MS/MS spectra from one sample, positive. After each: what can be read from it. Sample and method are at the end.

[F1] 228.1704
197.1282 6 C10H17N2O2+ (CH5N lost)
176.2291 5
169.1331 28 C9H17N2O+ (C2H5NO lost)
154.1488 4
131.1174 9 C6H15N2O+ (C5H7NO lost)
104.0428 5
72.0804 9 C4H10N+
71.0904 4
70.0648 100 C4H8N+
57.0002 4
Result: Likely formula C11H21N3O2 ([M+H]+, ion C11H22N3O2+). Class: Carboxylic acids and derivatives. tR 5.8 min. Collision energy 35.
Candidates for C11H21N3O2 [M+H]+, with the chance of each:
- CNC(=O)C(NC(=O)C1CCCN1)C(C)C (in silico) 0.15
- something else 0.85

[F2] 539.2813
424.2190 26
422.4065 11
367.1979 65 C19H29NO6+•
320.3540 11
296.1598 89 C14H22N3O4+
268.1651 66 C13H22N3O3+
254.9951 11
183.0760 18 C8H11N2O3+
177.1112 11 C8H17O4+
173.0916 13 C7H13N2O3+
133.0857 17 C6H13O3+
116.0700 24 C5H10NO2+
89.0594 47 C4H9O2+
86.0960 100 C5H12N+
85.1006 12 C6H13+
73.0282 16 C3H5O2+
Result: Likely formula C24H38N6O8 ([M+H]+, ion C24H39N6O8+). The spectrum may be mixed. tR 5.8 min. Collision energy 35.

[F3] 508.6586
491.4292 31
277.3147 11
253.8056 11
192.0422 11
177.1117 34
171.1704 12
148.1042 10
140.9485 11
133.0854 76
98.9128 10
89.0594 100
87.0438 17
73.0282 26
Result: No annotation. The spectrum may be mixed. tR 5.8 min. Collision energy 35.

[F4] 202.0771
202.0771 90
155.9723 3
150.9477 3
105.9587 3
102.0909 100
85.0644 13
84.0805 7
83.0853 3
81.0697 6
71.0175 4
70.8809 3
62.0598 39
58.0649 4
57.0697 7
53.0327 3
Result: No confident match or formula. The spectrum may be mixed. tR 5.9 min. Collision energy 35.

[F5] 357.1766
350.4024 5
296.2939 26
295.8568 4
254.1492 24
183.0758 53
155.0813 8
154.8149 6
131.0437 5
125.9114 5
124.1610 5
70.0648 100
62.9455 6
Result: Candidate ion formulas, none certain: C15H25N4O6+, score 0.10. tR 5.9 min. Collision energy 35.

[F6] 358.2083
313.1500 21 C13H21N4O5+ (C2H7N lost)
293.7634 10
268.1275 10 C12H18N3O4+ (C3H10N2O lost)
257.8491 8
157.1057 9
127.0860 12 C6H11N2O+
115.1375 8
115.0862 81 C5H11N2O+
110.0158 8
77.0680 8
71.0679 8
70.0648 100 C4H8N+
Result: Tentative composition C15H28N5O5+. A better scan would help confirm this. tR 5.9 min. Collision energy 35.

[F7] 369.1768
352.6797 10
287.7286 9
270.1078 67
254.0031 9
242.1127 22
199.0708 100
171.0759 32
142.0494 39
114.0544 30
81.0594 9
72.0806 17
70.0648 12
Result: Unknown. tR 5.9 min. Collision energy 35.

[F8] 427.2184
409.2063 12 C19H29N4O6+ (H2O lost)
381.2142 9
324.3242 8
296.1233 18 C13H18N3O5+
229.1539 57 C11H21N2O3+
203.1271 9 C10H19O4+
183.1491 9 C10H19N2O+
181.0605 13 C8H9N2O3+
175.1783 7
167.8513 7
137.0869 8
115.0862 21 C5H11N2O+
114.0544 14 C5H8NO2+
86.9955 8
72.0805 8 C4H10N+
70.0648 100 C4H8N+
Result: Tentative composition C19H31N4O7+. tR 5.9 min. Collision energy 35.

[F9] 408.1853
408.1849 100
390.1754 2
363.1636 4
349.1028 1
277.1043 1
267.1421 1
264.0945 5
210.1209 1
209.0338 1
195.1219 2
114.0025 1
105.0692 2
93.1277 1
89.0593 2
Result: Mass differences fit CH3NO to 363.1636. tR 6.0 min. Collision energy 35.

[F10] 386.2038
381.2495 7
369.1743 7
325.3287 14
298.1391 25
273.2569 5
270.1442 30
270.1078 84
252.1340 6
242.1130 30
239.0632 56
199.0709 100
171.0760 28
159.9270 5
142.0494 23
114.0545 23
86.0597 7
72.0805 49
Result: Unassigned. tR 6.0 min. Collision energy 35.

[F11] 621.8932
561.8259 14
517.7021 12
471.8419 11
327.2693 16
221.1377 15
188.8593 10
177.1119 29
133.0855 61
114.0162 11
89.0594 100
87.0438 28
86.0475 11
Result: No annotation. The spectrum may be mixed. tR 6.0 min. Collision energy 35.

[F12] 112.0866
70.0648 100 C4H8N+ (CH2N2 lost)
Result: Likely formula C5H9N3 ([M+H]+, ion C5H10N3+). tR 6.0 min. Collision energy 35.
Candidates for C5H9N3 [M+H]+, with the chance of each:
- 2,5-dihydropyrrole-1-carboximidamide, N=C(N)N1CC=CC1 0.30
- pyrrolidin-2-ylcyanamide, N#CNC1CCCN1 0.17
- something else 0.53

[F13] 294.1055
294.1051 100 precursor
245.8283 2
237.0838 19 C9H14N2NaO4+ (C2H3NO lost)
223.0682 8 C8H12N2NaO4+ (C3H5NO lost)
219.0720 3
191.0782 8 C8H12N2NaO2+
189.9827 2
175.8789 2
166.0467 4 C6H9NNaO3+
152.1038 3 C7H15NNaO+
124.9709 2
111.9829 3
Result: Tentative composition C11H17N3NaO5+. tR 6.0 min. Collision energy 35.

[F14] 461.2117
461.2111 100 precursor
443.2005 5 C19H28N6NaO5+ (H2O lost)
336.1621 2 C13H23N5NaO4+
311.8409 2
265.1264 5 C10H18N4NaO3+
248.0991 3 C10H15N3NaO3+
208.1049 3 C8H15N3NaO2+
154.8562 2
120.0806 2 C8H10N+
119.9649 2
Result: Likely formula C19H30N6O6 ([M+Na]+, ion C19H30N6NaO6+). Another ion of the same compound would help confirm this. tR 6.0 min. Collision energy 35.

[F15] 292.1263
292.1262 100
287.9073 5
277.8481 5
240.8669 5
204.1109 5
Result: Tentative composition C12H19N3NaO4+. tR 6.0 min. Collision energy 35.

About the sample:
Species: Homo sapiens
Mass spectrometer: Obitrap ID-X Tribrid
Decomposition stage: Skeletonised
Time: 790 days post-mortem
Material: tibial bone
Clinical group: deceased body donor
Method: HILIC, positive ESI, metabolomics
Study: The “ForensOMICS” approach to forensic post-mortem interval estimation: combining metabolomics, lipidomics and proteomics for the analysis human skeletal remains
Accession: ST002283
